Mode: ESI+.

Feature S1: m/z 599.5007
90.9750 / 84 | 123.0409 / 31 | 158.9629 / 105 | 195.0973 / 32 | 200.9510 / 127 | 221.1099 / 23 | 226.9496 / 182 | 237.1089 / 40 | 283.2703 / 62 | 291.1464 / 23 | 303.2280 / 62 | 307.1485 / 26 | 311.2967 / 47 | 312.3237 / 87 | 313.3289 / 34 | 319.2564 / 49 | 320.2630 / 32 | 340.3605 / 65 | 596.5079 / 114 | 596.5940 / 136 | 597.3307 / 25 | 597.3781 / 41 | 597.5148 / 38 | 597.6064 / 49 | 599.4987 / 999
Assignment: Reads as inorganic or metal-containing ion. A better scan would help confirm this. Retention 706 s.

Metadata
Sample origin: Mus musculus
Instrument: maXis
Sex: male
Material: feces
Method: C18 reverse phase, positive ESI, Bruker maXis Impact
Time: day 10
Treatment: Salmonella infection
Extract: 50% methanol
Health: healthy
Project: SEED - Mouse Fecal Samples
